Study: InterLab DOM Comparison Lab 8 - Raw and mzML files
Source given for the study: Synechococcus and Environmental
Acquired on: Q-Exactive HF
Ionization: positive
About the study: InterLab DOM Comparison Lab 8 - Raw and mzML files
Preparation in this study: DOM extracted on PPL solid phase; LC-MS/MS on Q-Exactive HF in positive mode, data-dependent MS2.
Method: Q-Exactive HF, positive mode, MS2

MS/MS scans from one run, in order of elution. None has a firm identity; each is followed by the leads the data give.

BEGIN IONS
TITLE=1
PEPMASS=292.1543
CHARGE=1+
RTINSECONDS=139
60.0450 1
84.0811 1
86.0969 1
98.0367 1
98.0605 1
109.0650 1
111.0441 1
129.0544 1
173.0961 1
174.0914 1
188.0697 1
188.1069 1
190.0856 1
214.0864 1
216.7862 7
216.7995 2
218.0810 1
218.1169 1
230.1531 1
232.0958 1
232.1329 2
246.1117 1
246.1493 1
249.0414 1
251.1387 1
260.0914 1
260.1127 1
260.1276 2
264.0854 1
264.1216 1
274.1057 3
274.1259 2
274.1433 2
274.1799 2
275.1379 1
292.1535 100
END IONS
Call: Tentative composition C16H22NO4+. A better scan would help confirm this.

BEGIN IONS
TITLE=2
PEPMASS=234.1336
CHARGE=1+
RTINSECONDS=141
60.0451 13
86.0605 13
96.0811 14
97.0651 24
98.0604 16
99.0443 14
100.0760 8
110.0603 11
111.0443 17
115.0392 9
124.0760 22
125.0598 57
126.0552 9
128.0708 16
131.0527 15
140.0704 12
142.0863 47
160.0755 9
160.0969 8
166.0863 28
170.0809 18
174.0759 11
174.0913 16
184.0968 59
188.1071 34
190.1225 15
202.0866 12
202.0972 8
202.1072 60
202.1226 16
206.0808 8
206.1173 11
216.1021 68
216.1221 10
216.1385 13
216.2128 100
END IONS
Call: Tentative composition C10H20NO5+. Estimated probability 0.65.
Peak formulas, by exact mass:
  202.1072 C9H16NO4+ (CH4O lost)
  184.0968 C9H14NO3+ (CH6O2 lost)
  174.0759 C7H12NO4+ (C3H8O lost)
  170.0809 C8H12NO3+ (C2H8O2 lost)
  166.0863 C9H12NO2+ (CH8O3 lost)
  160.0969 C7H14NO3+ (C3H6O2 lost)
  142.0863 C7H12NO2+ (C3H8O3 lost)
  140.0704 C7H10NO2+ (C3H10O3 lost)
  128.0708 C6H10NO2+
  126.0552 C6H8NO2+
  125.0598 C7H9O2+
  124.0760 C7H10NO+
  115.0392 C5H7O3+
  111.0443 C6H7O2+
  110.0603 C6H8NO+
  100.0760 C5H10NO+
  99.0443 C5H7O2+
  98.0604 C5H8NO+
  97.0651 C6H9O+
  96.0811 C6H10N+
  86.0605 C4H8NO+
  60.0451 C2H6NO+

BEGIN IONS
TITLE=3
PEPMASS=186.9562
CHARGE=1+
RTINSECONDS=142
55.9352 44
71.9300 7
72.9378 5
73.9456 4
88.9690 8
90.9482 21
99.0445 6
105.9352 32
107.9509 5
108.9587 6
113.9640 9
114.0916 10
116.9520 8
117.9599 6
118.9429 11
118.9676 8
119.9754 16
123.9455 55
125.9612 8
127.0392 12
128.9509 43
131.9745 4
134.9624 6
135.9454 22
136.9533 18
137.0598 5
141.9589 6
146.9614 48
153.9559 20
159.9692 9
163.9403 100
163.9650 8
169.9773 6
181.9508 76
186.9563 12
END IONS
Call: Reads as inorganic or metal-containing ion. Estimated probability 0.80.

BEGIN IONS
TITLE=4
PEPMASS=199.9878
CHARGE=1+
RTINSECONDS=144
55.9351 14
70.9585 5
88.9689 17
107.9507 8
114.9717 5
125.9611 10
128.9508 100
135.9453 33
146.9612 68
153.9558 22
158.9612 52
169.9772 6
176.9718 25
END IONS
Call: Reads as inorganic or metal-containing ion. Estimated probability 0.80.

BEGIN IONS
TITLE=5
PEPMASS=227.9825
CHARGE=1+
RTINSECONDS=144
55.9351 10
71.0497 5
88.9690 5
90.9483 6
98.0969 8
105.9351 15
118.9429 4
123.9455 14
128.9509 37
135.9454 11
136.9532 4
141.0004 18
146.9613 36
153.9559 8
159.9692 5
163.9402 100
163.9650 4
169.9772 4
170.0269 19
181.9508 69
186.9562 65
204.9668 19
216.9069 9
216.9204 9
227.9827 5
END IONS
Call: Reads as inorganic or metal-containing ion. Estimated probability 0.80.

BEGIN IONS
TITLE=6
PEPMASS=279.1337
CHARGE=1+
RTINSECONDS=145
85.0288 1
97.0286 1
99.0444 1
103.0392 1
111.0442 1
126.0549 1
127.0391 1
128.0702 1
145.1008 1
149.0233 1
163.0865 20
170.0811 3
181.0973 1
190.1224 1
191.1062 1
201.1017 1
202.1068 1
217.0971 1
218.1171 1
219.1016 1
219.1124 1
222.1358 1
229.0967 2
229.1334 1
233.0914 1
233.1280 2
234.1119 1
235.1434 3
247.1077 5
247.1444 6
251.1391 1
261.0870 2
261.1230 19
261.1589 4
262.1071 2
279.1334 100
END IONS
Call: Tentative composition C14H19N2O4+. Estimated probability 0.88.
Peak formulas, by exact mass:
  279.1334 precursor
  262.1071 C14H16NO4+ (NH3 lost)
  261.1230 C14H17N2O3+ (H2O lost)
  251.1391 C13H19N2O3+ (CO lost)
  247.1077 C13H15N2O3+ (CH4O lost)
  233.1280 C13H17N2O2+ (CH2O2 lost)
  229.0967 C13H13N2O2+ (CH6O2 lost)
  219.1124 C12H15N2O2+ (C2H4O2 lost)
  219.1016 C13H15O3+ (CH4N2O lost)
  218.1171 C13H16NO2+ (CH3NO2 lost)
  217.0971 C12H13N2O2+ (C2H6O2 lost)
  201.1017 C12H13N2O+ (C2H6O3 lost)
  191.1062 C12H15O2+ (C2H4N2O2 lost)
  190.1224 C12H16NO+ (C2H3NO3 lost)
  181.0973 C9H13N2O2+ (C5H6O2 lost)
  170.0811 C8H12NO3+
  163.0865 C9H11N2O+
  149.0233 C8H5O3+
  145.1008 C11H13+
  128.0702 C6H10NO2+
  127.0391 C6H7O3+
  126.0549 C6H8NO2+
  111.0442 C6H7O2+
  103.0392 C4H7O3+
  99.0444 C5H7O2+
  97.0286 C5H5O2+
  85.0288 C4H5O2+

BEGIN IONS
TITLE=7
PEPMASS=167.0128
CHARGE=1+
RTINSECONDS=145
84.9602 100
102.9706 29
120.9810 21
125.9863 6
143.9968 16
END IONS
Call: Reads as inorganic or metal-containing ion. Estimated probability 0.80.

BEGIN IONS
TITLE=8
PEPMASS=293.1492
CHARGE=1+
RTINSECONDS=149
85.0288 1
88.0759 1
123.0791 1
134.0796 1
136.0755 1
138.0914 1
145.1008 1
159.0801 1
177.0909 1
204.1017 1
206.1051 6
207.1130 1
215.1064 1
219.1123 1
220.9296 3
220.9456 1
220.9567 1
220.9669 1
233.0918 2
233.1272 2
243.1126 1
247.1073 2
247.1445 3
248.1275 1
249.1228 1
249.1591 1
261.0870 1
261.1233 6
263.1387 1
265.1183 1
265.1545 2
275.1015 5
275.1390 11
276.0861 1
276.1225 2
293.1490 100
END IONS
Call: Likely formula C15H20N2O4 ([M+H]+, ion C15H21N2O4+). Estimated probability 0.81.
Peak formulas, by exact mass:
  293.1490 precursor
  275.1390 C15H19N2O3+ (H2O lost)
  265.1545 C14H21N2O3+ (CO lost)
  265.1183 C13H17N2O4+ (C2H4 lost)
  263.1387 C14H19N2O3+ (CH2O lost)
  261.1233 C14H17N2O3+ (CH4O lost)
  247.1445 C14H19N2O2+ (CH2O2 lost)
  247.1073 C13H15N2O3+ (C2H6O lost)
  243.1126 C14H15N2O2+ (CH6O2 lost)
  233.0918 C12H13N2O3+ (C3H8O lost)
  219.1123 C12H15N2O2+ (C3H6O2 lost)
  215.1064 C14H15O2+ (CH6N2O2 lost)
  207.1130 C11H15N2O2+ (C4H6O2 lost)
  206.1051 C11H14N2O2+•
  204.1017 C12H14NO2+ (C3H7NO2 lost)
  177.0909 C11H13O2+
  159.0801 C11H11O+
  145.1008 C11H13+
  138.0914 C8H12NO+
  136.0755 C8H10NO+
  88.0759 C4H10NO+
  85.0288 C4H5O2+

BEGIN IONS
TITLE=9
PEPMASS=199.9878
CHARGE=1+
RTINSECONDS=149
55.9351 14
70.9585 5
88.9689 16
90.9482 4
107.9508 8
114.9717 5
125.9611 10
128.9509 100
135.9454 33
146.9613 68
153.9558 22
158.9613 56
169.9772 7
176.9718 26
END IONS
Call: Reads as inorganic or metal-containing ion. Estimated probability 0.80.

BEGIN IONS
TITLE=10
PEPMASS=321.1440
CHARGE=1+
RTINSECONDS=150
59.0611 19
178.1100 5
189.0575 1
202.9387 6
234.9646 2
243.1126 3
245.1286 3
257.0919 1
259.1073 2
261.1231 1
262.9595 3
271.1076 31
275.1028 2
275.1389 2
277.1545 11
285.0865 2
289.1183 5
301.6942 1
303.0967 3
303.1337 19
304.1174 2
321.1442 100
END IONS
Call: Likely formula C16H20N2O5 ([M+H]+, ion C16H21N2O5+). Estimated probability 0.76.
Peak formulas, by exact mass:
  321.1442 precursor
  303.1337 C16H19N2O4+ (H2O lost)
  289.1183 C15H17N2O4+ (CH4O lost)
  277.1545 C15H21N2O3+ (CO2 lost)
  275.1389 C15H19N2O3+ (CH2O2 lost)
  275.1028 C14H15N2O4+ (C2H6O lost)
  271.1076 C15H15N2O3+ (CH6O2 lost)
  261.1231 C14H17N2O3+ (C2H4O2 lost)
  257.0919 C14H13N2O3+ (C2H8O2 lost)
  245.1286 C14H17N2O2+ (C2H4O3 lost)
  243.1126 C14H15N2O2+ (C2H6O3 lost)
  178.1100 C10H14N2O+•
  59.0611 C2H7N2+

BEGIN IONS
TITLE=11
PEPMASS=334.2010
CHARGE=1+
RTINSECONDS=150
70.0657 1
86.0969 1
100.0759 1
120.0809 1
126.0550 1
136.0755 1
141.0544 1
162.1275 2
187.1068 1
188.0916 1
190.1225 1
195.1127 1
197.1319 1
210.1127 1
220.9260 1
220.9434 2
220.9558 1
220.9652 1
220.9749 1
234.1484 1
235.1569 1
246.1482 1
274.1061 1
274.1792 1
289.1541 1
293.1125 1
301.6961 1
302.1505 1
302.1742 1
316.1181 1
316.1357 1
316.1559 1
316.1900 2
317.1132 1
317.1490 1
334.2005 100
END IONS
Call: Ion formula C19H28NO4+; adduct and structure open.

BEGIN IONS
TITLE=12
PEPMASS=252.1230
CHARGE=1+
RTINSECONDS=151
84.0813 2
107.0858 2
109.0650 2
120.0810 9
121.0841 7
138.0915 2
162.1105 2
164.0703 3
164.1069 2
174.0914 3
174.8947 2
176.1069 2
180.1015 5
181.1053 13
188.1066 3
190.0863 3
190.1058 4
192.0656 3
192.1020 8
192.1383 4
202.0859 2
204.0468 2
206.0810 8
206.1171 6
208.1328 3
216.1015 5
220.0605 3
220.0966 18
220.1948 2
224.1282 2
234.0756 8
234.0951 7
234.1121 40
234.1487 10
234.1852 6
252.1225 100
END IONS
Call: Likely formula C13H17NO4 ([M+H]+, ion C13H18NO4+). Estimated probability 0.72.
Peak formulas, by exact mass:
  252.1225 precursor
  234.1121 C13H16NO3+ (H2O lost)
  224.1282 C12H18NO3+ (CO lost)
  220.0966 C12H14NO3+ (CH4O lost)
  216.1015 C13H14NO2+ (2 H2O lost)
  208.1328 C12H18NO2+ (CO2 lost)
  206.1171 C12H16NO2+ (CH2O2 lost)
  206.0810 C11H12NO3+ (C2H6O lost)
  202.0859 C12H12NO2+ (CH6O2 lost)
  192.1020 C11H14NO2+ (C2H4O2 lost)
  192.0656 C10H10NO3+ (C3H8O lost)
  190.0863 C11H12NO2+ (C2H6O2 lost)
  188.1066 C12H14NO+ (CH2O2 + H2O lost)
  180.1015 C10H14NO2+ (C3H4O2 lost)
  176.1069 C11H14NO+ (C2H4O3 lost)
  174.0914 C11H12NO+ (C2H6O3 lost)
  164.1069 C10H14NO+ (C3H4O3 lost)
  164.0703 C9H10NO2+ (C4H8O2 lost)
  138.0915 C8H12NO+
  120.0810 C8H10N+
  109.0650 C7H9O+
  107.0858 C8H11+
  84.0813 C5H10N+

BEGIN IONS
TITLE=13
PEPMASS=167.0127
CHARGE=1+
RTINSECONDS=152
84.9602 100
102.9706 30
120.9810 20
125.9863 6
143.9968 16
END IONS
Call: Reads as inorganic or metal-containing ion. Estimated probability 0.80.

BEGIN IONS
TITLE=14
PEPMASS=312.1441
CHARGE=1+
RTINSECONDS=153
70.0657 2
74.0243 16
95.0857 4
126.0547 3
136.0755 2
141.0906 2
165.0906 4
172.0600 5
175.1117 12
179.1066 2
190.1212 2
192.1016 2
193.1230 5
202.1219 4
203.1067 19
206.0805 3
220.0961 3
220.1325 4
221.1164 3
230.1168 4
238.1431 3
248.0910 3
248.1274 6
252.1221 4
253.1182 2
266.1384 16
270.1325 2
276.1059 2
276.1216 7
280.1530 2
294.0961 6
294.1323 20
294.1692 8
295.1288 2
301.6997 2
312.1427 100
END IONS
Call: Mass differences fit CH2O2 to 266.1384. Small ions: 95.0857 C7H11+, 74.0243 C2H4NO2+, 70.0657 C4H8N+.

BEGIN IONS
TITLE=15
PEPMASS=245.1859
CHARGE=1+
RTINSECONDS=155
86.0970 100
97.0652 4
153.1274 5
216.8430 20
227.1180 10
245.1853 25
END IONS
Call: [M+H]+ of C12H24N2O3; a weak lead is Leucylleucine, CC(C)CC(N)C(=O)NC(CC(C)C)C(=O)O or something close to it. Estimated probability 0.55.
Peak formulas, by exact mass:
  245.1853 precursor
  153.1274 C10H17O+ (C2H8N2O2 lost)
  97.0652 C6H9O+
  86.0970 C5H12N+
Ranked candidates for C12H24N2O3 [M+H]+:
  0.25 Leucylleucine, CC(C)CC(N)C(=O)NC(CC(C)C)C(=O)O
  0.12 H-Leu-Ile-OH, CCC(C)C(NC(=O)C(N)CC(C)C)C(=O)O
  0.06 H-Ile-Leu-OH, CCC(C)C(N)C(=O)NC(CC(C)C)C(=O)O
  0.03 2-[[(2S)-2-amino-4-methylpentanoyl]amino]hexanoic acid, CCCCC(NC(=O)C(N)CC(C)C)C(=O)O
  0.54 other

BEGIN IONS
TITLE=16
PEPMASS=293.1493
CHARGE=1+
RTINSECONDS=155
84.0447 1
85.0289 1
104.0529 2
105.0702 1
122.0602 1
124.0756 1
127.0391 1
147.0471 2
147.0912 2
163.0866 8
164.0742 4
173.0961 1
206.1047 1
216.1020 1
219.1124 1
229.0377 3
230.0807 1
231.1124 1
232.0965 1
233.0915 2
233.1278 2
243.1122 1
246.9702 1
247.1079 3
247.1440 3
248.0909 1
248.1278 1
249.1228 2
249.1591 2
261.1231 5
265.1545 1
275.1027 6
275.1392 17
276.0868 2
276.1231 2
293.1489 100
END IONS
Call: Likely formula C15H20N2O4 ([M+H]+, ion C15H21N2O4+). Estimated probability 0.84.
Peak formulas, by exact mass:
  293.1489 precursor
  276.1231 C15H18NO4+ (NH3 lost)
  275.1392 C15H19N2O3+ (H2O lost)
  265.1545 C14H21N2O3+ (CO lost)
  261.1231 C14H17N2O3+ (CH4O lost)
  248.1278 C14H18NO3+ (CH3NO lost)
  247.1440 C14H19N2O2+ (CH2O2 lost)
  247.1079 C13H15N2O3+ (C2H6O lost)
  232.0965 C13H14NO3+ (C2H7NO lost)
  231.1124 C13H15N2O2+ (C2H6O2 lost)
  230.0807 C13H12NO3+ (C2H9NO lost)
  219.1124 C12H15N2O2+ (C3H6O2 lost)
  216.1020 C13H14NO2+ (C2H7NO2 lost)
  173.0961 C12H13O+
  163.0866 C9H11N2O+
  147.0912 C9H11N2+
  127.0391 C6H7O3+
  124.0756 C7H10NO+
  122.0602 C7H8NO+
  105.0702 C8H9+
  85.0289 C4H5O2+
  84.0447 C4H6NO+
